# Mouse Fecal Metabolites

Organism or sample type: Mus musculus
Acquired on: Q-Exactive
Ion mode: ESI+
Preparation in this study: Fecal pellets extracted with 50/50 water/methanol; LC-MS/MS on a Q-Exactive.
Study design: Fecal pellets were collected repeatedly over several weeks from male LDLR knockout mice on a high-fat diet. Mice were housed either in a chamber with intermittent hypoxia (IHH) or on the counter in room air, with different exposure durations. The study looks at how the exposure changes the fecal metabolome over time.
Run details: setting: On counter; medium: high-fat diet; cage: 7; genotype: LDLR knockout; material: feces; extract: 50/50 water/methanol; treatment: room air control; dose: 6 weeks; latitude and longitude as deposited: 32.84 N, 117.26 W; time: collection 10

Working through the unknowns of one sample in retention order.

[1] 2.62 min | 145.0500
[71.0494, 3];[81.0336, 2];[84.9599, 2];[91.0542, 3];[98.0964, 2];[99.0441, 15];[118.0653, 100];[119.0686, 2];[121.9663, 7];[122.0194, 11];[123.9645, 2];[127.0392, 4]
The ion is C6H9O4+. Some main peaks are unassigned, so the spectrum may be mixed.

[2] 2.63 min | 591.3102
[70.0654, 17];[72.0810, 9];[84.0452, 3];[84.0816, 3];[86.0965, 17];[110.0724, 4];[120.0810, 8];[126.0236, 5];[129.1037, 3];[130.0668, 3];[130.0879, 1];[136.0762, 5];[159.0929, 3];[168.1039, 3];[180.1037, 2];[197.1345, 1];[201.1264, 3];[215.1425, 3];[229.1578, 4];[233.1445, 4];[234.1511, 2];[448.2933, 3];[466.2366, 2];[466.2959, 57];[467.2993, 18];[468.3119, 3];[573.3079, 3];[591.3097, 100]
Fragments with one fitting formula: 136.0762 C8H10NO+, 120.0810 C8H10N+, 86.0965 C5H12N+, 84.0816 C5H10N+, 72.0810 C4H10N+, 70.0654 C4H8N+. Often a marker: 86.0965 (leucine or isoleucine immonium), 70.0654 (proline immonium); isomers are possible. Formula: undetermined. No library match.

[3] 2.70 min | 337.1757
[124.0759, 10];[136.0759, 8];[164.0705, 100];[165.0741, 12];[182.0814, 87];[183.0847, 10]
C17H25N2O5+; most likely C17H24N2O5 as [M+H]+. No structure assigned. This scan alone may not settle the call. Confidence 0.81.
Assigned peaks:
124.0759: C7H10NO+
136.0759: C8H10NO+
164.0705: C9H10NO2+
182.0814: C9H12NO3+

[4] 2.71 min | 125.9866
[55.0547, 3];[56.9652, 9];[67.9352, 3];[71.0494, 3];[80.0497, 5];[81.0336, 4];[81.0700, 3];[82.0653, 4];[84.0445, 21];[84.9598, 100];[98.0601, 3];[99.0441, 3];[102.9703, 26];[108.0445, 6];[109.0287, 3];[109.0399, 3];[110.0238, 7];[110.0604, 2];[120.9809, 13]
Probably not a sample metabolite as such: calcium adduct ion, CaC3H4NO2+. Confidence 0.65.

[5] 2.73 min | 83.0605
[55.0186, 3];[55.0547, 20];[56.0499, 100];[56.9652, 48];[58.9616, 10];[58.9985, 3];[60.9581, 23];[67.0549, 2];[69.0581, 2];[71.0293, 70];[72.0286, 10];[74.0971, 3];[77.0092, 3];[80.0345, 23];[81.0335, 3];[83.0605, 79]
The ion is C4H7N2+. This scan alone may not settle the call.

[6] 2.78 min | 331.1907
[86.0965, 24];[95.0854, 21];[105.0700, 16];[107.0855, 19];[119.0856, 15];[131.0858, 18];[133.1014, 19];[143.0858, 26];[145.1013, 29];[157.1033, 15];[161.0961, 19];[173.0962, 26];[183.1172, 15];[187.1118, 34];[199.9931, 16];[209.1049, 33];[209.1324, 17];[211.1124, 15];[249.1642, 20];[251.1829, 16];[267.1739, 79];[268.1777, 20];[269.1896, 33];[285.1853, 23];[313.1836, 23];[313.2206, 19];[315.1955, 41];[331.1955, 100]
Mass differences fit CH2O2 to 285.1853, CH2O2 + H2O to 267.1739. Fragments with one fitting formula: 145.1013 C11H13+, 143.0858 C11H11+, 133.1014 C10H13+, 131.0858 C10H11+, 119.0856 C9H11+, 107.0855 C8H11+, 105.0700 C8H9+, 95.0854 C7H11+, 86.0965 C5H12N+. Often a marker: 86.0965 (leucine or isoleucine immonium); isomers are possible. Formula: undetermined. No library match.

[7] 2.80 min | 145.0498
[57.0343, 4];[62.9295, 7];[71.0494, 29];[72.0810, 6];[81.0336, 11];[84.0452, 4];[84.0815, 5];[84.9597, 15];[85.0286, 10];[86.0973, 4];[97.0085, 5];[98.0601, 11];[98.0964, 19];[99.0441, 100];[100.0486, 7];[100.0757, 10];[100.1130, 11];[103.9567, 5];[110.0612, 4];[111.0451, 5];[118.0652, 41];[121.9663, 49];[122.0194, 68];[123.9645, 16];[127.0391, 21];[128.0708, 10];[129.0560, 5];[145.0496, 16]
The ion is C6H9O4+. Some main peaks are unassigned, so the spectrum may be mixed.

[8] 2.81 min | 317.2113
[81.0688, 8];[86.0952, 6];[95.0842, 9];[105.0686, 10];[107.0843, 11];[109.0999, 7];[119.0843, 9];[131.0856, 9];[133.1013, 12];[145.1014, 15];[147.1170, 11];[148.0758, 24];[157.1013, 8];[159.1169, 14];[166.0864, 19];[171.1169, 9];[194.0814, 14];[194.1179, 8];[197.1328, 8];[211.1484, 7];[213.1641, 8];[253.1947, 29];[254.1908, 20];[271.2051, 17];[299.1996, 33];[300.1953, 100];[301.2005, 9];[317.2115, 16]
The ion is C20H29O3+. Some main peaks are unassigned, so the spectrum may be mixed.

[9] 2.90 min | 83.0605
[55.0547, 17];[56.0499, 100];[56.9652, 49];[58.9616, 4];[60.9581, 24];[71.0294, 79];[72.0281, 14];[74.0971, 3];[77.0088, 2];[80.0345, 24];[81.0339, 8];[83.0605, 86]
The ion is C4H7N2+. This scan alone may not settle the call.

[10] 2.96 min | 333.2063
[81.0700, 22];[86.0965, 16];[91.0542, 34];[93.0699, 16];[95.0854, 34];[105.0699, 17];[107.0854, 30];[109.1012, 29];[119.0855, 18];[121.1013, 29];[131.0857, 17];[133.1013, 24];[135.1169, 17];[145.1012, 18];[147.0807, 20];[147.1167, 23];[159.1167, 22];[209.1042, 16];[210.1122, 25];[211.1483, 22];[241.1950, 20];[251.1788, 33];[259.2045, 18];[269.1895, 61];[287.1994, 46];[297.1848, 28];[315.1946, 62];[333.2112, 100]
Mass differences fit H2O to 315.1946, 2 H2O to 297.1848, CH2O2 + H2O to 269.1895. Fragments with one fitting formula: 159.1167 C12H15+, 147.1167 C11H15+, 145.1012 C11H13+, 135.1169 C10H15+, 133.1013 C10H13+, 131.0857 C10H11+, 121.1013 C9H13+, 119.0855 C9H11+, 109.1012 C8H13+, 107.0854 C8H11+, 105.0699 C8H9+, 95.0854 C7H11+, 93.0699 C7H9+, 91.0542 C7H7+, 86.0965 C5H12N+, 81.0700 C6H9+. Often a marker: 91.0542 (benzyl or tropylium), 86.0965 (leucine or isoleucine immonium); isomers are possible. Formula: undetermined. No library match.

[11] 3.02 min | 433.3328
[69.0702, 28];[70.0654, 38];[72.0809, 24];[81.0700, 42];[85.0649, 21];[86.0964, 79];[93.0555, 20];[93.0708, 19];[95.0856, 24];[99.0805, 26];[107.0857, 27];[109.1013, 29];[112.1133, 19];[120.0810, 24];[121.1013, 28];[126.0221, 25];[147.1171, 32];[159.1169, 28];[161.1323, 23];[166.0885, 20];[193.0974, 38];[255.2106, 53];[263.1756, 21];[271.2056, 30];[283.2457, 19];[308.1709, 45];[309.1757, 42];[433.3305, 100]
Fragments with one fitting formula: 161.1323 C12H17+, 159.1169 C12H15+, 147.1171 C11H15+, 121.1013 C9H13+, 120.0810 C8H10N+, 109.1013 C8H13+, 107.0857 C8H11+, 95.0856 C7H11+, 93.0708 C7H9+, 93.0555 C3H9O3+, 86.0964 C5H12N+, 81.0700 C6H9+, 72.0809 C4H10N+, 70.0654 C4H8N+, 69.0702 C5H9+. Often a marker: 120.0810 (phenylalanine immonium), 86.0964 (leucine or isoleucine immonium), 70.0654 (proline immonium); isomers are possible. Formula: undetermined. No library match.

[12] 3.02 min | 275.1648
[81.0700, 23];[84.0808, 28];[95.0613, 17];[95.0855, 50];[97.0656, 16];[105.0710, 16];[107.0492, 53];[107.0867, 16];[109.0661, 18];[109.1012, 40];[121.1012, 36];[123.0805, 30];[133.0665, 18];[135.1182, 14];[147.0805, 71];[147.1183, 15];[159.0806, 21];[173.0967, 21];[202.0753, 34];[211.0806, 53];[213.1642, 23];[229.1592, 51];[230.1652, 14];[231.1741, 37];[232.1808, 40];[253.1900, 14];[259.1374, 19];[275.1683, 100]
Mass differences fit CO2 to 231.1741, CH2O2 to 229.1592. Fragments with one fitting formula: 121.1012 C9H13+, 109.1012 C8H13+, 105.0710 C8H9+, 97.0656 C6H9O+, 95.0855 C7H11+, 95.0613 C5H7N2+, 84.0808 C5H10N+, 81.0700 C6H9+. Often a marker: 84.0808 (lysine or pipecolate immonium); isomers are possible. Formula: undetermined. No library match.

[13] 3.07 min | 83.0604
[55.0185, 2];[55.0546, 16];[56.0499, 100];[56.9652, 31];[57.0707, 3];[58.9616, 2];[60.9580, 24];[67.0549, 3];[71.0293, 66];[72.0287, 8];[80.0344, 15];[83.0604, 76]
The ion is C4H7N2+. This scan alone may not settle the call.

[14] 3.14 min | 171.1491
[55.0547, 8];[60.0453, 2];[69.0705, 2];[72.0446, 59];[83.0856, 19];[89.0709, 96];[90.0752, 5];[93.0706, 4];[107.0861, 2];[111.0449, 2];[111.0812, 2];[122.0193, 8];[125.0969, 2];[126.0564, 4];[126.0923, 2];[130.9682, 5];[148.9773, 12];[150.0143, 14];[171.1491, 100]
[M+H]+ of C9H18N2O; best candidate, uncertain: 3-Cyclohexyl-1,1-dimethylurea, CN(C)C(=O)NC1CCCCC1. Confidence 0.62.
Structure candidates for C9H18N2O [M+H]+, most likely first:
0.62 3-Cyclohexyl-1,1-dimethylurea, CN(C)C(=O)NC1CCCCC1
0.38 something else
Assigned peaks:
55.0547: C4H7+
72.0446: C3H6NO+
83.0856: C6H11+
89.0709: C3H9N2O+
93.0706: C7H9+
171.1491: C9H19N2O+ (precursor)

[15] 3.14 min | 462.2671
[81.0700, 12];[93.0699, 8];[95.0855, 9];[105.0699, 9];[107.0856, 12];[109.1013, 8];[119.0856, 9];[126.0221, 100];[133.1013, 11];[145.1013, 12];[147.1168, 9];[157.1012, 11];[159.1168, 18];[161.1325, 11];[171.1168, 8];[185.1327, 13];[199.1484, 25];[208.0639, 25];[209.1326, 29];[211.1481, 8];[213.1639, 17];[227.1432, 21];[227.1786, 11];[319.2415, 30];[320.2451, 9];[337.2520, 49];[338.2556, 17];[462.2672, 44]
Ion formula probably C26H40NO4S+. Confidence 0.64.
Assigned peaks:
81.0700: C6H9+
93.0699: C7H9+
95.0855: C7H11+
105.0699: C8H9+
107.0856: C8H11+
109.1013: C8H13+
119.0856: C9H11+
126.0221: C2H8NO3S+
133.1013: C10H13+
145.1013: C11H13+
147.1168: C11H15+
157.1012: C12H13+
159.1168: C12H15+
161.1325: C12H17+
171.1168: C13H15+
185.1327: C14H17+
199.1484: C15H19+
208.0639: C7H14NO4S+
209.1326: C16H17+
211.1481: C16H19+
213.1639: C16H21+
227.1432: C16H19O+
227.1786: C17H23+
319.2415: C24H31+
337.2520: C24H33O+
462.2672: C26H40NO4S+ (precursor)

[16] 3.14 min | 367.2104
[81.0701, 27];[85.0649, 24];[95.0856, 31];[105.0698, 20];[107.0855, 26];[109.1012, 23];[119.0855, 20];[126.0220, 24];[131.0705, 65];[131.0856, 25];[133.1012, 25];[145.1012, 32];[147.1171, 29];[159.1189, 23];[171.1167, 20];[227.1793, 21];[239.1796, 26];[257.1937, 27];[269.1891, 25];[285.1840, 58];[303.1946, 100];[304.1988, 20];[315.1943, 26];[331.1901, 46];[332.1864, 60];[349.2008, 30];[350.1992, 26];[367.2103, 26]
Ion formula probably C20H31O6+. Confidence 0.55.
Assigned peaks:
81.0701: C6H9+
85.0649: C5H9O+
95.0856: C7H11+
105.0698: C8H9+
107.0855: C8H11+
109.1012: C8H13+
119.0855: C9H11+
131.0705: C6H11O3+
131.0856: C10H11+
133.1012: C10H13+
145.1012: C11H13+
147.1171: C11H15+
171.1167: C13H15+
227.1793: C17H23+
239.1796: C18H23+
269.1891: C19H25O+
285.1840: C19H25O2+
303.1946: C19H27O3+
331.1901: C20H27O4+
349.2008: C20H29O5+
367.2103: C20H31O6+ (precursor)

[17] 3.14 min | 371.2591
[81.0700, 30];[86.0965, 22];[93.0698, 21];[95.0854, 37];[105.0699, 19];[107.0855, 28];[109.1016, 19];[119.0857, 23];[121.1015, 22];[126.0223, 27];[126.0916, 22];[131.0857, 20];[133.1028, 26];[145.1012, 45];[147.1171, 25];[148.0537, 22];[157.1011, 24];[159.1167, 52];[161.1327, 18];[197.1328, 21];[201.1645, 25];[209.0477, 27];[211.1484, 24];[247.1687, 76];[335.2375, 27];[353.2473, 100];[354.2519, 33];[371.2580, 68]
Mass differences fit H2O to 353.2473, 2 H2O to 335.2375. Fragments with one fitting formula: 161.1327 C12H17+, 159.1167 C12H15+, 157.1011 C12H13+, 147.1171 C11H15+, 145.1012 C11H13+, 131.0857 C10H11+, 121.1015 C9H13+, 119.0857 C9H11+, 109.1016 C8H13+, 107.0855 C8H11+, 105.0699 C8H9+, 95.0854 C7H11+, 93.0698 C7H9+, 86.0965 C5H12N+, 81.0700 C6H9+. Often a marker: 86.0965 (leucine or isoleucine immonium); isomers are possible. Formula: undetermined. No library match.

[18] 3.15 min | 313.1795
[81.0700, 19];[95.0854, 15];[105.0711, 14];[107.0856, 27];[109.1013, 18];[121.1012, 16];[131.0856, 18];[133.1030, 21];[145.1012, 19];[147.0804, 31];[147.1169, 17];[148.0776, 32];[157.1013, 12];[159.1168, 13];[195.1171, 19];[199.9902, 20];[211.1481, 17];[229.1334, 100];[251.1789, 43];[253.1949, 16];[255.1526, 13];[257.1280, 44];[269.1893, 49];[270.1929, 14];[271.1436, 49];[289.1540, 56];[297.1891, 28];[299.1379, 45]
The ion is C20H25O3+. This scan alone may not settle the call. Some main peaks are unassigned, so the spectrum may be mixed.

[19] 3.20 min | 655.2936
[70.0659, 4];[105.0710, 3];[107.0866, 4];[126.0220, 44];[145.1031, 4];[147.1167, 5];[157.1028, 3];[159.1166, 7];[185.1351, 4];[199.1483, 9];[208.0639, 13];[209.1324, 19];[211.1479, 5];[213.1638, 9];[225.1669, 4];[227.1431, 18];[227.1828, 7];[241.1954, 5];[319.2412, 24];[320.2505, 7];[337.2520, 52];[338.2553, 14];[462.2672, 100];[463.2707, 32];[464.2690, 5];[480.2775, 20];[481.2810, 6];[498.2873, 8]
C28H51N2O11S2+; most likely C28H47NO11S2 as [M+NH4]+. No structure assigned. Likely class: Steroids and steroid derivatives. Confidence 0.75.
Assigned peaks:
70.0659: C4H8N+
126.0220: C2H8NO3S+
147.1167: C11H15+
159.1166: C12H15+
185.1351: C11H21S+
199.1483: C15H19+
208.0639: C7H14NO4S+
211.1479: C16H19+
213.1638: C16H21+
227.1431: C16H19O+
227.1828: C14H27S+
241.1954: C18H25+
498.2873: C26H44NO6S+
